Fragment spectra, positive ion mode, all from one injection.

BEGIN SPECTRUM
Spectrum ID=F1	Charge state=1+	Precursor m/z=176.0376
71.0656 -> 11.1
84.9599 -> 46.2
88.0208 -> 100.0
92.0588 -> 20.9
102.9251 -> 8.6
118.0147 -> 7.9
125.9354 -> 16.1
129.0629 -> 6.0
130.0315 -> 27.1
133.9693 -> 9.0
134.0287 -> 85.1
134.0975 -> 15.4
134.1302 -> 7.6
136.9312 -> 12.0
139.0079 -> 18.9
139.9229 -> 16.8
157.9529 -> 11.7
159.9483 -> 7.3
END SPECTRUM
Tentatively CC(=O)N1CSCC1C(=O)O (C6H9NO3S, [M+H]+). Much of the strong signal is not assigned to this ion. tR 429 s.

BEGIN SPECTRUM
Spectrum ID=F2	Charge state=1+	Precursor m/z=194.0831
58.0670 -> 16.5
58.0828 -> 2.2
76.0399 -> 73.7 (C2H6NO2+)
82.9787 -> 2.6
84.9602 -> 52.8
91.0549 -> 100.0 (C7H7+)
107.0455 -> 14.2
118.9167 -> 11.0
131.0466 -> 8.2
133.0867 -> 14.1
134.0952 -> 4.2
135.0449 -> 18.4 (C8H7O2+ loss of C2H5NO)
140.9215 -> 23.1
148.0753 -> 8.6 (C9H10NO+ loss of CH2O2)
149.9254 -> 22.0
161.1226 -> 5.0
162.0222 -> 15.6
185.8870 -> 14.7
END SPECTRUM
Tentatively Phenylacetylglycine, O=C(O)CNC(=O)Cc1ccccc1 (C10H11NO3, [M+H]+). Confidence 0.58. tR 428 s.
Chance of each structure for C10H11NO3 [M+H]+: Phenylacetylglycine, O=C(O)CNC(=O)Cc1ccccc1 58%; not listed 42%

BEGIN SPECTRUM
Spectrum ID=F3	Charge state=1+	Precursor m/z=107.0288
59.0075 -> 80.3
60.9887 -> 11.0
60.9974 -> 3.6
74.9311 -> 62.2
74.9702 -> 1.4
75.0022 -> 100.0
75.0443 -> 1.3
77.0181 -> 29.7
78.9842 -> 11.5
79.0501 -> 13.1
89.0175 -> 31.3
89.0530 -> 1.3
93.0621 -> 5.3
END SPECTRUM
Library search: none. No formula scored well. Precursor loses H2O to 89.0175, CH2O to 77.0181, CH4O to 75.0022. tR 431 s.

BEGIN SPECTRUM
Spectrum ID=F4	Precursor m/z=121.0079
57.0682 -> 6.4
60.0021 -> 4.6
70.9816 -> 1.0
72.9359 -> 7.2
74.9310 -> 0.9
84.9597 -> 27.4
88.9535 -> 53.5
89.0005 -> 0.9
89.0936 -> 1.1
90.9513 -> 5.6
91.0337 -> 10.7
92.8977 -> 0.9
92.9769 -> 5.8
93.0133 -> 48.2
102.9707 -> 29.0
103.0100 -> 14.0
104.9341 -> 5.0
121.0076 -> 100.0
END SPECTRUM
Reads as inorganic or metal-containing ion. Confidence 0.80. tR 443 s.

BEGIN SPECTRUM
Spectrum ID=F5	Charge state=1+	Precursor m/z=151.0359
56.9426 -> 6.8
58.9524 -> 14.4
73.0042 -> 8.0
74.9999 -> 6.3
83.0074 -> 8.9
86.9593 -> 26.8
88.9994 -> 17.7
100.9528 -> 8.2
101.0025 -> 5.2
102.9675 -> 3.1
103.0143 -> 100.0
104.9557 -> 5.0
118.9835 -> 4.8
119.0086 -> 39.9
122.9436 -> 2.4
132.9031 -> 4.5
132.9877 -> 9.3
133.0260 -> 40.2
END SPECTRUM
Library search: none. No formula scored well. Precursor loses H2O to 133.0260, CH4O to 119.0086. tR 448 s.

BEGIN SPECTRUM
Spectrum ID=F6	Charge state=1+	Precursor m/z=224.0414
58.0650 -> 11.9 (C3H8N+)
61.0110 -> 67.7 (C2H5S+)
73.0780 -> 3.7
84.9585 -> 11.8
88.0210 -> 77.3 (C3H6NS+)
93.0665 -> 10.6
130.0288 -> 6.9
134.0261 -> 100.0 (C4H8NO2S+ loss of C3H6OS)
150.0164 -> 11.8
159.9406 -> 3.0
162.9737 -> 18.2
168.9104 -> 9.7
176.9653 -> 3.1
187.8967 -> 10.3
192.9401 -> 10.0
193.1296 -> 11.7
205.9111 -> 13.4
209.9843 -> 12.1
END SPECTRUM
Best ion formula, uncertain: C7H14NO3S2+. This scan alone may not settle the call. Confidence 0.79. tR 430 s.

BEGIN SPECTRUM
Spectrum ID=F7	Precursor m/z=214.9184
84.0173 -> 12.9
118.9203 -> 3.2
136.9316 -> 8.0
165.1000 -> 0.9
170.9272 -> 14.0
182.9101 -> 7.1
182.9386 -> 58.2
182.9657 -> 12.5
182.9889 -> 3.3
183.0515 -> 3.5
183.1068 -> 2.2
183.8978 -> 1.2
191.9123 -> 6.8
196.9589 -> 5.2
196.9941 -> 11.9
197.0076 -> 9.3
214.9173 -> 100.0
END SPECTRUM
Reads as inorganic or metal-containing ion. Confidence 0.80. tR 441 s.

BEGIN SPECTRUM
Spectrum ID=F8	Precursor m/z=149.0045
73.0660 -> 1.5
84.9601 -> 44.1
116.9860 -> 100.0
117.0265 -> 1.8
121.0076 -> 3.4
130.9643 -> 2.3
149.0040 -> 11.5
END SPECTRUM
Reads as inorganic or metal-containing ion. Confidence 0.80. tR 423 s.

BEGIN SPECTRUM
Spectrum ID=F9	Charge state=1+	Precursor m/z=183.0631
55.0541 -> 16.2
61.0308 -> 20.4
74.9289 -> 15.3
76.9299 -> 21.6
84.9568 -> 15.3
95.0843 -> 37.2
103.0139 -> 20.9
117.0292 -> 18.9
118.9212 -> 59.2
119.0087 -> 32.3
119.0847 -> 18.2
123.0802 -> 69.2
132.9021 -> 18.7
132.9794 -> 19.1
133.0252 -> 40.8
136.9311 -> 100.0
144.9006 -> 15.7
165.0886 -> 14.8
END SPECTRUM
Best ion formula, uncertain: C7H12NaO4+. Much of the strong signal is not assigned to this ion. tR 438 s.

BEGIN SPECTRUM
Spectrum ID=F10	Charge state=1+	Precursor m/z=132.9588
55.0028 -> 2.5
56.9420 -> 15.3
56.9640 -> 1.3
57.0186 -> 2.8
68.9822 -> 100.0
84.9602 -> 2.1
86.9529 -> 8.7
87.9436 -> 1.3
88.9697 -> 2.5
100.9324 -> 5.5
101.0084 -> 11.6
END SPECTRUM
Reads as inorganic or metal-containing ion. Confidence 0.80. tR 442 s.

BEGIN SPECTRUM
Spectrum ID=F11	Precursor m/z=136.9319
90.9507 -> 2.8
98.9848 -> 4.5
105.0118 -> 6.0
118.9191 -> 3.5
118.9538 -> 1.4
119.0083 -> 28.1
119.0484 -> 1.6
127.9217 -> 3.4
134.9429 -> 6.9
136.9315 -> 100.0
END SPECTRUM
Reads as inorganic or metal-containing ion. This scan alone may not settle the call. Confidence 0.58. tR 438 s.

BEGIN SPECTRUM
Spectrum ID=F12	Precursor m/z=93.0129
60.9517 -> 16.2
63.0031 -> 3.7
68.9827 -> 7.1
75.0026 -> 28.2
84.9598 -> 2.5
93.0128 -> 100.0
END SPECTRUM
Reads as inorganic or metal-containing ion. Confidence 0.80. tR 433 s.

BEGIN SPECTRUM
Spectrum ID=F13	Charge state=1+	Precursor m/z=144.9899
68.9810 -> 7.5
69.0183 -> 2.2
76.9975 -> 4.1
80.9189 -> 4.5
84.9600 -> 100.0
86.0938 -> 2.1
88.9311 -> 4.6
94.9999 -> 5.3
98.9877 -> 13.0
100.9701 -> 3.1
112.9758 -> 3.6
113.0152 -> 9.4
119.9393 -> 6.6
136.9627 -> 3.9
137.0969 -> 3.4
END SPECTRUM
Reads as inorganic or metal-containing ion. Confidence 0.80. tR 436 s.

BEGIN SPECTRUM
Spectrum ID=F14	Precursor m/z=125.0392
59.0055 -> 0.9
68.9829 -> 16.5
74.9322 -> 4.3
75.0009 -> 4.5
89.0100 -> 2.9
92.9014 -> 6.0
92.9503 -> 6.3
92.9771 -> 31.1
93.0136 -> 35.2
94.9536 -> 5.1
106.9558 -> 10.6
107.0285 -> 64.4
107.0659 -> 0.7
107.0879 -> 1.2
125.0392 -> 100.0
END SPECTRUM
Reads as aluminium adduct ion (AlC2H10O4+). Confidence 0.79. tR 436 s.

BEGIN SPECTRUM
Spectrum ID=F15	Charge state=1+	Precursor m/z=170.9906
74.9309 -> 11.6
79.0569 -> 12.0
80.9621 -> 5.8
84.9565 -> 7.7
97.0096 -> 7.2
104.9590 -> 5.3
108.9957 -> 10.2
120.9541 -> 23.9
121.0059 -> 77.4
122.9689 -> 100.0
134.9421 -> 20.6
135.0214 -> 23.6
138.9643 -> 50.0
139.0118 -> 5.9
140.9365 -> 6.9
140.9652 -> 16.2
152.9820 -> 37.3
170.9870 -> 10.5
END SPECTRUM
Reads as inorganic or metal-containing ion. Confidence 0.80. tR 416 s.

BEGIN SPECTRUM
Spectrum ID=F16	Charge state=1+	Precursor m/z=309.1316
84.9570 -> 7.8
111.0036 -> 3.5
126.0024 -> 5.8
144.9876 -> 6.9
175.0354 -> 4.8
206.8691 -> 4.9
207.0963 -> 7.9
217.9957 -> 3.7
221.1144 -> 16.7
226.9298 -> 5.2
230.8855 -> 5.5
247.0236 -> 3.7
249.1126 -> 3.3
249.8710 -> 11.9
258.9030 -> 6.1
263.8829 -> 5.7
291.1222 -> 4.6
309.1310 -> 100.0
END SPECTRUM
Best ion formula, uncertain: C14H22NaO6+. tR 432 s.

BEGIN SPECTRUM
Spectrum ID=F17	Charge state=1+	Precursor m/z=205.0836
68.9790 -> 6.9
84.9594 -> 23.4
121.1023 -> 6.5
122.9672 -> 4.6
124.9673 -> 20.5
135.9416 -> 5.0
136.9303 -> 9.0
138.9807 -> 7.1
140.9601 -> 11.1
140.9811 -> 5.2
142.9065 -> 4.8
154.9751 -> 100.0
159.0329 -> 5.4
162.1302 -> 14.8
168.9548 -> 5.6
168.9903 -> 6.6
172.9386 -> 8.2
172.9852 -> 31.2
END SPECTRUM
Reads as inorganic or metal-containing ion. Confidence 0.80. tR 440 s.

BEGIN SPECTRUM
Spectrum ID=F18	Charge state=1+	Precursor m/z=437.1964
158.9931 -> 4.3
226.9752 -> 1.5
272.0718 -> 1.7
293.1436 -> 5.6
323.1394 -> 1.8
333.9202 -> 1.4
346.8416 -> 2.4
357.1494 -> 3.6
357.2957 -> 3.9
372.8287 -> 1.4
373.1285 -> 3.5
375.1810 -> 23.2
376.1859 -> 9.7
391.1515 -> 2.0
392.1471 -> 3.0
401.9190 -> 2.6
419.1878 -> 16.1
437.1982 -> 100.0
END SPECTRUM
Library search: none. Ranked ion formulas (unconfirmed): C22H30KN4O3+ (66% of fragment height); C18H33N2O8S+ (66% of fragment height). The first would be C22H30N4O3 as [M+K]+. If C22H30KN4O3+: main product ions: 419.1878 C22H28KN4O2+, 391.1515 C20H24KN4O2+, 373.1285 C21H22KN2O2+, 357.1494 C20H22KN4+, 293.1436 C17H22KN2+. tR 419 s.

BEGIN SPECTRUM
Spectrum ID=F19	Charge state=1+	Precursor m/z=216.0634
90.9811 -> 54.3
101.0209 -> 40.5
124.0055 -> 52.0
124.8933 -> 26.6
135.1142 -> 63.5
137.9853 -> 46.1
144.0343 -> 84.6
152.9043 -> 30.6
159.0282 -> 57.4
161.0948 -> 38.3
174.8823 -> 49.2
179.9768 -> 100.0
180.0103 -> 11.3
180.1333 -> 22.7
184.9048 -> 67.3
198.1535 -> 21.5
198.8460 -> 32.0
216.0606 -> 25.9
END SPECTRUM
Ion formula C10H11NNaO3+; adduct and structure open. This ion alone may not settle the call. Much of the strong signal is not assigned to this ion. tR 425 s.

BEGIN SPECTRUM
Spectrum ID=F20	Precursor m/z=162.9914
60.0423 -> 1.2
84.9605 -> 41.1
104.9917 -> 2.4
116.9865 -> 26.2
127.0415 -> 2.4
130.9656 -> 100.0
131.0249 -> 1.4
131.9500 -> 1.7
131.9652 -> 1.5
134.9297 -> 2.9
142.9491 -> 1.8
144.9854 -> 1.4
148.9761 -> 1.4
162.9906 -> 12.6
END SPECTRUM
Reads as inorganic or metal-containing ion. Confidence 0.80. tR 442 s.

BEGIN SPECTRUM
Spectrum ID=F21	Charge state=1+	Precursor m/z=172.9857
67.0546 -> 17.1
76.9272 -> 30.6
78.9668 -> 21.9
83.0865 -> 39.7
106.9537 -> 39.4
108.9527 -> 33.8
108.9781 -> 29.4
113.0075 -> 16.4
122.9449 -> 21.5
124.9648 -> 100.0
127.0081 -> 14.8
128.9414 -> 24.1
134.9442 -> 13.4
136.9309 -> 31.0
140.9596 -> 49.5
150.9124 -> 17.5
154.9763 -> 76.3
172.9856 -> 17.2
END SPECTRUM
Reads as inorganic or metal-containing ion. This scan alone may not settle the call. Confidence 0.78. tR 441 s.

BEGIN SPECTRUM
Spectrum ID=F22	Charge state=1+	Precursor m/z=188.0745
57.0308 -> 36.7
57.0690 -> 6.3 (C4H9+)
59.8977 -> 1.9
74.9313 -> 13.4
84.0797 -> 100.0 (C5H10N+)
86.0034 -> 10.9
86.9894 -> 46.0 (C3H3OS+)
104.9993 -> 14.6 (C3H5O2S+ loss of C5H9N)
110.9081 -> 8.9
125.0948 -> 13.3
134.9429 -> 16.4
136.9768 -> 4.7
142.0673 -> 74.1 (C7H12NS+ loss of CH2O2)
146.8991 -> 42.8
159.0101 -> 2.5
170.1564 -> 10.3
176.9100 -> 18.5
188.0733 -> 77.8 (C8H14NO2S+ precursor)
END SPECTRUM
Ion C8H14NO2S+, likely [M+H]+ of C8H13NO2S; structure open. Likely class: Carboxylic acids and derivatives. Confidence 0.80. tR 438 s.

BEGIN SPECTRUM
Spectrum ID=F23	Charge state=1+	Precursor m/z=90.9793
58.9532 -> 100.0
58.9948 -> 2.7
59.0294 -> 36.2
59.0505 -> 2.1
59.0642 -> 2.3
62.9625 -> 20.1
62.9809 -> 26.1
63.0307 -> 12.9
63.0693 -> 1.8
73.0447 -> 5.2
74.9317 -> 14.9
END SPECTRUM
Reads as inorganic or metal-containing ion. Confidence 0.80. tR 439 s.

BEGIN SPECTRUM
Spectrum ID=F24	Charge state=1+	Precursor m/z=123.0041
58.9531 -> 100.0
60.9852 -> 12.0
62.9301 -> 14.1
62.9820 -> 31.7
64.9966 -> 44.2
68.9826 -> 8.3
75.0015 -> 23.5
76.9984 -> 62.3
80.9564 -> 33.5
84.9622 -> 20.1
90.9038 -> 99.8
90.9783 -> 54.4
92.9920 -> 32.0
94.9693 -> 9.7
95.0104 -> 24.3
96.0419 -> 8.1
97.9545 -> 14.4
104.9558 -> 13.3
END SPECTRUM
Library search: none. No formula scored well. Precursor loses CH2O to 92.9920, CH4O to 90.9783, C3H6 to 80.9564, CH2O2 to 76.9984. tR 421 s.

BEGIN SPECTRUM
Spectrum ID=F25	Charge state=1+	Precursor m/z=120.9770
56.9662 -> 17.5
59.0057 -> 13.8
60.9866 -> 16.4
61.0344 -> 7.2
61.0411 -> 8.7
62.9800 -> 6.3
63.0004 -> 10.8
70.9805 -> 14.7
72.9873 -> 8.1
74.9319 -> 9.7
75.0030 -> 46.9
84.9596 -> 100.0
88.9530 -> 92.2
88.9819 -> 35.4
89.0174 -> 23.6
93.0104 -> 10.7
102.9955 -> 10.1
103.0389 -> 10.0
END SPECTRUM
Reads as inorganic or metal-containing ion. This scan alone may not settle the call. Confidence 0.77. tR 433 s.

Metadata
Sample origin: Mus musculus
Acquired on: 6545 Q-TOF LC/MS
Preparation in this study: BALF extracted with chloroform-methanol-water (1:3:1); LC-MS/MS on Agilent 6545 Q-TOF, Poroshell 120 SB-C18 column (2.1 x 100 mm, 2.7 um), positive electrospray.
Sample: health: ARDS (acute respiratory distress syndrome); latitude and longitude as deposited: 40.00 N, 83.02 W; material: bronchoalveolar lavage fluid; treatment: LPS, no vesicle treatment; extract: chloroform-methanol-water (1:3:1)
Dataset: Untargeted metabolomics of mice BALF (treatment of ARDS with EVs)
